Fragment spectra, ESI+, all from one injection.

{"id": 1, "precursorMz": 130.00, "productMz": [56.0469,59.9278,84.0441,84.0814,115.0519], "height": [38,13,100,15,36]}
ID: Likely inorganic or metal-containing ion. This scan alone may not settle the call. (p = 0.78). tR 9.8 min.

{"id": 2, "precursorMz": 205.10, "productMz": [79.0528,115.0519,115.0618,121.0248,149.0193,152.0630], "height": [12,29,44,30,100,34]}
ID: Likely inorganic or metal-containing ion. This scan alone may not settle the call. (p = 0.78). tR 9.8 min.

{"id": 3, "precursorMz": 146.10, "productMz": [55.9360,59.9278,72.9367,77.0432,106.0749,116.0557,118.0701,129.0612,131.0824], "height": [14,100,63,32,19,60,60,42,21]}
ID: Likely inorganic or metal-containing ion. This scan alone may not settle the call. (p = 0.78). tR 9.8 min.

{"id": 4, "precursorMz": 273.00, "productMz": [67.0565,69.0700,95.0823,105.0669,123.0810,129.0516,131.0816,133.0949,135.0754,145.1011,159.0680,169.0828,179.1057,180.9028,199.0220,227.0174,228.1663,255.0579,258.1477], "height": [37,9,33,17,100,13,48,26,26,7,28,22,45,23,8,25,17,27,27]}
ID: Likely inorganic or metal-containing ion. This scan alone may not settle the call. (p = 0.78). tR 9.8 min.

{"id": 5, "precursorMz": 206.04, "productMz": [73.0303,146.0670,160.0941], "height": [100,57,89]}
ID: Likely inorganic or metal-containing ion. This scan alone may not settle the call. (p = 0.78). tR 9.8 min.

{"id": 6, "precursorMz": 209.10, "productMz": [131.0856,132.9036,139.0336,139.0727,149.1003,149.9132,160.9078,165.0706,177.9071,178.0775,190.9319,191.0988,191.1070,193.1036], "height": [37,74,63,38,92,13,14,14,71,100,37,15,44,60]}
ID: Likely inorganic or metal-containing ion. This scan alone may not settle the call. (p = 0.78). tR 9.8 min.

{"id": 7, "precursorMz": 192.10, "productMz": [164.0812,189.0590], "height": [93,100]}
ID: Likely inorganic or metal-containing ion. This scan alone may not settle the call. (p = 0.78). tR 9.8 min.

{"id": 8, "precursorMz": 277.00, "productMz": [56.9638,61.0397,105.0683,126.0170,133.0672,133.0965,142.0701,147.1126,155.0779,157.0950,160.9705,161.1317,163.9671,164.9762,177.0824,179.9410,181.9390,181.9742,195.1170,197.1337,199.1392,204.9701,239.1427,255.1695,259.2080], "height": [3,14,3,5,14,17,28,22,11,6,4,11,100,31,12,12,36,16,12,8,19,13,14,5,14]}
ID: Likely inorganic or metal-containing ion. This scan alone may not settle the call. (p = 0.78). tR 9.8 min.

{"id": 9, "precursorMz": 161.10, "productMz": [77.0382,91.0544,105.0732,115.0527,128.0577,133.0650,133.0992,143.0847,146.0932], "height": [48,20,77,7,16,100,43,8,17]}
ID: Likely inorganic or metal-containing ion. This scan alone may not settle the call. (p = 0.78). tR 9.8 min.

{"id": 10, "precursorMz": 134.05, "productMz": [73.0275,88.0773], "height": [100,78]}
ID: Likely inorganic or metal-containing ion. This scan alone may not settle the call. (p = 0.78). tR 9.8 min.

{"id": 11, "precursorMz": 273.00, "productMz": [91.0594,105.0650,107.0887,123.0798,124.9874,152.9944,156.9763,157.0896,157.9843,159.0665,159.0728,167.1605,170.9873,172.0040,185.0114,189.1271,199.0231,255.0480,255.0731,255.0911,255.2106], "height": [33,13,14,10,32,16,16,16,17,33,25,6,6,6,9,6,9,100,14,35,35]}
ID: Likely inorganic or metal-containing ion. This scan alone may not settle the call. (p = 0.78). tR 9.8 min.

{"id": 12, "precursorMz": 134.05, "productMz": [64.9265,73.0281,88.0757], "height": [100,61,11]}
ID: Likely inorganic or metal-containing ion. This scan alone may not settle the call. (p = 0.78). tR 9.8 min.

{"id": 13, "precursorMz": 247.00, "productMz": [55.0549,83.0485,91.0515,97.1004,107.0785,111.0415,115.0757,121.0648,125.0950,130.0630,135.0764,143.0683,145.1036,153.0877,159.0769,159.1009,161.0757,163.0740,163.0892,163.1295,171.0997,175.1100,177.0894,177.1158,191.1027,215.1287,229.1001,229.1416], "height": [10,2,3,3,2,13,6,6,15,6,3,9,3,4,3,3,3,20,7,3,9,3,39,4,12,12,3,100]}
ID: No confident formula. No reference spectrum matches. tR 9.8 min.

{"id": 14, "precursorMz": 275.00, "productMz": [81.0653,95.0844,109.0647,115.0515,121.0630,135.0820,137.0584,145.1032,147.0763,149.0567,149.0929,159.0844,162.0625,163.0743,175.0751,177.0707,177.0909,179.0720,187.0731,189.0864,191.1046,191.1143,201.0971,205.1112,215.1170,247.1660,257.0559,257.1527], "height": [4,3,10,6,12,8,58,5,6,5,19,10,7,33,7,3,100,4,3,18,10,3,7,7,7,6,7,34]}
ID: No confident formula. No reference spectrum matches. tR 9.8 min.

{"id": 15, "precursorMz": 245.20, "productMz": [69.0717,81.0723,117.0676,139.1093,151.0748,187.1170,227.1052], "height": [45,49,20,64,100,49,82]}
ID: Likely inorganic or metal-containing ion. This scan alone may not settle the call. (p = 0.78). tR 9.8 min.

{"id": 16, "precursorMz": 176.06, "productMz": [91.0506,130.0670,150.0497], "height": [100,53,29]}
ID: Likely inorganic or metal-containing ion. This scan alone may not settle the call. (p = 0.78). tR 9.8 min.

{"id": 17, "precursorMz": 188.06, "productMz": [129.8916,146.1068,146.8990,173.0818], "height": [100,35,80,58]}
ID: Likely inorganic or metal-containing ion. This scan alone may not settle the call. (p = 0.78). tR 9.8 min.

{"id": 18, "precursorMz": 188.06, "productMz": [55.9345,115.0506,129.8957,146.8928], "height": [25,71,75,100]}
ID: Likely inorganic or metal-containing ion. This scan alone may not settle the call. (p = 0.78). tR 9.8 min.

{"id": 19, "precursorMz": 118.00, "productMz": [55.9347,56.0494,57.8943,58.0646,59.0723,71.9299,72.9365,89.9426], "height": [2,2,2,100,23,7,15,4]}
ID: Likely inorganic or metal-containing ion. This scan alone may not settle the call. (p = 0.78). tR 9.8 min.

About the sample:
Sample origin: Mus musculus
Mass spectrometer: ABI Sciex 5600 TripleTOF
Study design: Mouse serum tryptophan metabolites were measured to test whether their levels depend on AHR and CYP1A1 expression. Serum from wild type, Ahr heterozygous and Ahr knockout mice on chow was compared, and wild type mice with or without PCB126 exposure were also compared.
Material: serum
Genotype: wild type
Treatment: none (chow diet)
Sample: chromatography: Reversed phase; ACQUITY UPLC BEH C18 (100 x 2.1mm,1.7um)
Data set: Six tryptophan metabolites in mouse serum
